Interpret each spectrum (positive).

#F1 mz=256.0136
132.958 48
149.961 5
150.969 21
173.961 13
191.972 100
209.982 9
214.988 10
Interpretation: Reads as inorganic or metal-containing ion. RT = 265 s

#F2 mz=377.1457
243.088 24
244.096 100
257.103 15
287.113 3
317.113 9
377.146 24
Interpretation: [M+H]+ of C17H20N4O6, probably Riboflavin, Cc1cc2nc3c(=O)[nH]c(=O)nc-3n(CC(O)C(O)C(O)CO)c2cc1C. Likely class: Pteridines and derivatives. RT = 284 s.
Possible structures for C17H20N4O6 [M+H]+ (probability): Riboflavin, Cc1cc2nc3c(=O)[nH]c(=O)nc-3n(CC(O)C(O)C(O)CO)c2cc1C 81%; something else 19%
Peak formulas, by exact mass: 377.146: precursor; 317.113: C16H17N2O5+; 257.103: C13H13N4O2+ from *Cn1c2nc(=O)[nH]c(=O)c-2nc2cc(C)c(C)cc21; 244.096: C12H12N4O2+•; 243.088: C12H11N4O2+ from *n1c2nc(=O)[nH]c(=O)c-2nc2cc(C)c(C)cc21

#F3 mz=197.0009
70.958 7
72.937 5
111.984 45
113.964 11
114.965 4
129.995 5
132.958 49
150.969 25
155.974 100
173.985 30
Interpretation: Reads as inorganic or metal-containing ion. RT = 265 s

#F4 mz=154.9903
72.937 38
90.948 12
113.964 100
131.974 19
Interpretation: Reads as inorganic or metal-containing ion. RT = 268 s

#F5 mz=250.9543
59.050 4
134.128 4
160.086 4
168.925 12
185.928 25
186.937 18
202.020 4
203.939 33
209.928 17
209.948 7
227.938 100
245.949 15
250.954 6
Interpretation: Reads as inorganic or metal-containing ion. RT = 280 s

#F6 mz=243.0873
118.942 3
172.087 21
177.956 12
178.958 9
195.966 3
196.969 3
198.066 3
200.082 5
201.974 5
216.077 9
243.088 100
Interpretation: Precursor loses HCN to 216.077, HNCO to 200.082, CH3NO to 198.066. RT = 263 s

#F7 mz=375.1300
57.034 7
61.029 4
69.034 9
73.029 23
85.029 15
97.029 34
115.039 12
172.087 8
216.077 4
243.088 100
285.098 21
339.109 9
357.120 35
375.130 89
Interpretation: C17H19N4O6+; most likely C17H18N4O6 as [M+H]+. No structure assigned. Likely class: Pteridines and derivatives. RT = 277 s.
Possible structures for C17H18N4O6 [M+H]+ (probability): Vitamin B2 aldehyde, Cc1cc2nc3c(=O)[nH]c(=O)nc-3n(CC(O)C(O)C(O)C=O)c2cc1C 30%; Cc1cc2nc3c(=O)[nH]c(=O)nc-3n(CC3OC(O)C(O)C3O)c2cc1C 14%; something else 56%
Peak formulas, by exact mass: 375.130: precursor; 357.120: C17H17N4O5+; 339.109: C17H15N4O4+; 285.098: C14H13N4O3+; 243.088: C12H11N4O2+; 216.077: C11H10N3O2+; 172.087: C10H10N3+; 115.039: C5H7O3+; 97.029: C5H5O2+; 85.029: C4H5O2+; 73.029: C3H5O2+; 69.034: C4H5O+; 61.029: C2H5O2+; 57.034: C3H5O+

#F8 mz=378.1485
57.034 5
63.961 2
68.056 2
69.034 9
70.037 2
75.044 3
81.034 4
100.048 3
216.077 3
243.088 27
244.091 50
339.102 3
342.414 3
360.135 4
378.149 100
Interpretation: Unknown. RT = 267 s

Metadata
Sample origin: Bifidobacterium adolescentis
Mass spectrometer: Q Exactive
Time: 120 h
Setting: anaerobic
Medium: PBS 1x enriched with chemical compounds
Extract: methanol-water 4:1
Method: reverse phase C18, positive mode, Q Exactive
Material: bacterial culture
Data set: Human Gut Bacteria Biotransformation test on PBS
